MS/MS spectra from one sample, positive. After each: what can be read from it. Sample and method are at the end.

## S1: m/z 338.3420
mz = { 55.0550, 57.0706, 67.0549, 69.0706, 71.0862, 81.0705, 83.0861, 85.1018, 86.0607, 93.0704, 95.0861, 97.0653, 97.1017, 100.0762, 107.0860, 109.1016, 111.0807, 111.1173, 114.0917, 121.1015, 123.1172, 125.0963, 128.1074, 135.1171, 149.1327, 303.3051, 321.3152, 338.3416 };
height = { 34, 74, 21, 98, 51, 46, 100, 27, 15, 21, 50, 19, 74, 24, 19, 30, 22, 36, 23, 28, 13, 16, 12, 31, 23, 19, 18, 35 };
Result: Likely formula C22H43NO ([M+H]+, ion C22H44NO+). Retention time: 14.4 min.
Peak assignments: 338.3416 = C22H44NO+ precursor | 303.3051 = C22H39+ loss of H2O + NH3 | 149.1327 = C11H17+ loss of C11H27NO | 135.1171 = C10H15+ | 128.1074 = C7H14NO+ | 125.0963 = C8H13O+ | 123.1172 = C9H15+ | 121.1015 = C9H13+ | 114.0917 = C6H12NO+ | 111.1173 = C8H15+ | 111.0807 = C7H11O+ | 109.1016 = C8H13+ | 107.0860 = C8H11+ | 100.0762 = C5H10NO+ | 97.1017 = C7H13+ | 97.0653 = C6H9O+ | 95.0861 = C7H11+ | 93.0704 = C7H9+ | 86.0607 = C4H8NO+ | 85.1018 = C6H13+ | 83.0861 = C6H11+ | 81.0705 = C6H9+ | 71.0862 = C5H11+ | 69.0706 = C5H9+ | 67.0549 = C5H7+ | 57.0706 = C4H9+ | 55.0550 = C4H7+

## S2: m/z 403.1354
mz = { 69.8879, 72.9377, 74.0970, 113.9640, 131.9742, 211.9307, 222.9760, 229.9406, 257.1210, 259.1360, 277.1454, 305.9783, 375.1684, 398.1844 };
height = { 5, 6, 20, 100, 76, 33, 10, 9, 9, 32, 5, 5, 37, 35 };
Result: Reads as iron adduct ion (FeC16H31N2O4S+). Retention time: 14.4 min.

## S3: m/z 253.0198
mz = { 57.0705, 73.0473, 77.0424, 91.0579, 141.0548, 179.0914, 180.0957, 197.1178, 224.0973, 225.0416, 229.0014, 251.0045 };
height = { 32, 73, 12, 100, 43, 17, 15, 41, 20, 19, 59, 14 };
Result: Reads as iron adduct ion (FeC7H17O4S+). This scan alone may not settle the call. Retention time: 14.6 min.

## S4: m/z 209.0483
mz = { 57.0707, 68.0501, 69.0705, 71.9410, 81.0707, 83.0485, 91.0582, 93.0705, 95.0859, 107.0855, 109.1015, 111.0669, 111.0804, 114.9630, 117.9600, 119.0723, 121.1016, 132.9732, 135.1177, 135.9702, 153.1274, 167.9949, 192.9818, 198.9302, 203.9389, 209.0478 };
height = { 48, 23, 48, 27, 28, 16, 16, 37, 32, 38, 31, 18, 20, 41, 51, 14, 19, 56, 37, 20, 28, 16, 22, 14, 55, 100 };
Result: By mass alone: 111.0804 C7H11O+, 111.0669 C4H7N4+, 93.0705 C7H9+, 69.0705 C5H9+, 68.0501 C4H6N+. Retention time: 14.5 min.

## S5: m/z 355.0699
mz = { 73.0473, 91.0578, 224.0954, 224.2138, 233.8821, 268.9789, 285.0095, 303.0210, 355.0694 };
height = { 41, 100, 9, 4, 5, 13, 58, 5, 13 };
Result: Likely siloxane background ion. Retention time: 14.5 min.

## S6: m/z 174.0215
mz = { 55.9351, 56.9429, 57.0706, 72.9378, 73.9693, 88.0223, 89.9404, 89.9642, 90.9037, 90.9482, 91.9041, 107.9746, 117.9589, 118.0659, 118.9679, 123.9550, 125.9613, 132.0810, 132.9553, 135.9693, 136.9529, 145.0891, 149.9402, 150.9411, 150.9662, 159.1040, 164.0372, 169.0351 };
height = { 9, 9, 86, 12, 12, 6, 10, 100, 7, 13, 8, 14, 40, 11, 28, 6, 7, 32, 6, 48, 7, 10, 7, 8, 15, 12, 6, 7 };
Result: Likely inorganic or metal-containing ion. Retention time: 14.4 min.

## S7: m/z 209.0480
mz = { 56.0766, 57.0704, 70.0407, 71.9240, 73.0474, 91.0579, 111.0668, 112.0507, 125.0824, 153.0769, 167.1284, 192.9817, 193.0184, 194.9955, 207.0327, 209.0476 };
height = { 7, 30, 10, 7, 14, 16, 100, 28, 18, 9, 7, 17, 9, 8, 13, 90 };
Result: By mass alone: 111.0668 C4H7N4+, 70.0407 C2H4N3+, 57.0704 C4H9+. Retention time: 14.6 min.

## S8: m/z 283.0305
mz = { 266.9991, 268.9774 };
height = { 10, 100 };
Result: Likely inorganic or metal-containing ion. Retention time: 14.5 min.

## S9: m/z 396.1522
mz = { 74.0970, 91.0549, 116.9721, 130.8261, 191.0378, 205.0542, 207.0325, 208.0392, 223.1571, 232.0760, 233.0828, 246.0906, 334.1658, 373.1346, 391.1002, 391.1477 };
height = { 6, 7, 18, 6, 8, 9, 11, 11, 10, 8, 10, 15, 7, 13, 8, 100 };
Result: By mass alone: 91.0549 C7H7+, 74.0970 C4H12N+. Retention time: 14.4 min.

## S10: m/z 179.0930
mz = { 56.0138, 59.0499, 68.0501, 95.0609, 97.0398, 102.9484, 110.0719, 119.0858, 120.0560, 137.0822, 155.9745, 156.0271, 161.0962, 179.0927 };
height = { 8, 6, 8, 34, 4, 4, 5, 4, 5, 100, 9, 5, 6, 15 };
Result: Likely formula C8H10N4O ([M+H]+, ion C8H11N4O+). Retention time: 14.4 min.
Peak assignments: 179.0927 = C8H11N4O+ precursor | 137.0822 = C6H9N4+ loss of C2H2O | 120.0560 = C6H6N3+ loss of C2H5NO | 110.0719 = C5H8N3+ loss of C3H3NO | 97.0398 = C4H5N2O+ loss of C4H6N2 | 95.0609 = C5H7N2+ loss of C3H4N2O | 68.0501 = C4H6N+ loss of C4H5N3O | 59.0499 = C3H7O+ loss of C5H4N4 | 56.0138 = C2H2NO+ loss of C6H9N3

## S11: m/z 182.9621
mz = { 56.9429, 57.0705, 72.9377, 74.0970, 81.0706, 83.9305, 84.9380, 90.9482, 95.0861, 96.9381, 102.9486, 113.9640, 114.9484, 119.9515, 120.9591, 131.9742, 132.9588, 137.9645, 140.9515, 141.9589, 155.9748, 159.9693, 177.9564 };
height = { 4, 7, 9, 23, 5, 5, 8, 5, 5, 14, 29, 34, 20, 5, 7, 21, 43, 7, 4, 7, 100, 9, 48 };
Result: Likely inorganic or metal-containing ion. Retention time: 14.4 min.

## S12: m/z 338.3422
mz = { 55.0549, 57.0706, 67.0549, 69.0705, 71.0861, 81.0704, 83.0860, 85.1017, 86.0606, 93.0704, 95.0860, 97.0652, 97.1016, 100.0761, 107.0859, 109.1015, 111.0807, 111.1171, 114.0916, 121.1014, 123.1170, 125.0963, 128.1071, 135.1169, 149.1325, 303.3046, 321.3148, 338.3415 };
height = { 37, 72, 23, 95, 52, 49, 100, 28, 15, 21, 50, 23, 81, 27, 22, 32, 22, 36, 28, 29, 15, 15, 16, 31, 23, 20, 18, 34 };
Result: Likely formula C22H43NO ([M+H]+, ion C22H44NO+). Retention time: 14.5 min.
Peak assignments: 338.3415 = C22H44NO+ precursor | 149.1325 = C11H17+ loss of C11H27NO | 135.1169 = C10H15+ | 128.1071 = C7H14NO+ | 125.0963 = C8H13O+ | 123.1170 = C9H15+ | 121.1014 = C9H13+ | 114.0916 = C6H12NO+ | 111.1171 = C8H15+ | 111.0807 = C7H11O+ | 109.1015 = C8H13+ | 107.0859 = C8H11+ | 100.0761 = C5H10NO+ | 97.1016 = C7H13+ | 97.0652 = C6H9O+ | 95.0860 = C7H11+ | 93.0704 = C7H9+ | 86.0606 = C4H8NO+ | 85.1017 = C6H13+ | 83.0860 = C6H11+ | 81.0704 = C6H9+ | 71.0861 = C5H11+ | 69.0705 = C5H9+ | 67.0549 = C5H7+ | 57.0706 = C4H9+ | 55.0549 = C4H7+

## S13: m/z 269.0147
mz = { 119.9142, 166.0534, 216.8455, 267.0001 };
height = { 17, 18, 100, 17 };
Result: Likely inorganic or metal-containing ion. Retention time: 14.5 min.

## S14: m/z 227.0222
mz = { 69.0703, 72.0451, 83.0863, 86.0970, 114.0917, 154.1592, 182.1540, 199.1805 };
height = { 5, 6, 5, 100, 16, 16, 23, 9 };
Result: By mass alone: 72.0451 C3H6NO+, 69.0703 C5H9+. Retention time: 14.6 min.

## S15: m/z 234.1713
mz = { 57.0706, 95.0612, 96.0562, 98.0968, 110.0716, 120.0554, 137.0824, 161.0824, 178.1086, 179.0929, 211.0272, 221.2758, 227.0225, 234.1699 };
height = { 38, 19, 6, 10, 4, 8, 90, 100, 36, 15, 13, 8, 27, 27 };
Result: Likely formula C12H19N5 ([M+H]+, ion C12H20N5+). Retention time: 14.5 min.
Peak assignments: 234.1699 = C12H20N5+ precursor | 178.1086 = C8H12N5+ loss of C4H8 | 161.0824 = C8H9N4+ loss of C4H11N | 137.0824 = C6H9N4+ loss of C6H11N | 120.0554 = C6H6N3+ loss of C6H14N2 | 110.0716 = C5H8N3+ loss of C7H12N2 | 98.0968 = C6H12N+ loss of C6H8N4 | 96.0562 = C4H6N3+ loss of C8H14N2 | 95.0612 = C5H7N2+ loss of C7H13N3 | 57.0706 = C4H9+ loss of C8H11N5

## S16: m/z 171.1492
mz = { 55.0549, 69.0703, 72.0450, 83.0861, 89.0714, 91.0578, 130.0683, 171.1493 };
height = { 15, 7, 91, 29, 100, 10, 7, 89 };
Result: Likely formula C9H18N2O ([M+H]+, ion C9H19N2O+). Retention time: 14.6 min.
Candidates for C9H18N2O [M+H]+, with the chance of each: 3-Cyclohexyl-1,1-dimethylurea, CN(C)C(=O)NC1CCCCC1: 14% | none of these: 86%
Peak assignments: 171.1493 = C9H19N2O+ precursor | 89.0714 = C3H9N2O+ loss of C6H10 | 83.0861 = C6H11+ loss of C3H8N2O | 72.0450 = C3H6NO+ loss of C6H13N | 69.0703 = C5H9+ loss of C4H10N2O | 55.0549 = C4H7+ loss of C5H12N2O

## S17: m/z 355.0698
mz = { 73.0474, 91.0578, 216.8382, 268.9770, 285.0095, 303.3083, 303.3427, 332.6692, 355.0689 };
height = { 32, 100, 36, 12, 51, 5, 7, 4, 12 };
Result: Likely siloxane background ion. Retention time: 14.6 min.

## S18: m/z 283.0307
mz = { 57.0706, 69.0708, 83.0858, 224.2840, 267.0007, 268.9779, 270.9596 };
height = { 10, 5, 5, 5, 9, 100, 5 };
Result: Likely inorganic or metal-containing ion. Retention time: 14.4 min.

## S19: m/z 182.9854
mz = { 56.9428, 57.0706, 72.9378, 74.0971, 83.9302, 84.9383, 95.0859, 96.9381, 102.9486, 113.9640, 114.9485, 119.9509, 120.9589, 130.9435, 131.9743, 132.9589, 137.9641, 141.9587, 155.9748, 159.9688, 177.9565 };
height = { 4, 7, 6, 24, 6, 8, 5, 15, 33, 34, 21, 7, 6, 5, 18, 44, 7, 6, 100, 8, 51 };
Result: Likely inorganic or metal-containing ion. Retention time: 14.4 min.

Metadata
Mass spectrometer: Q Exactive HF
Preparation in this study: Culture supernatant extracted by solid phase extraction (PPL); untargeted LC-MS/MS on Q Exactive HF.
Run type: medium control
Extract: solid phase extraction (PPL)
Study: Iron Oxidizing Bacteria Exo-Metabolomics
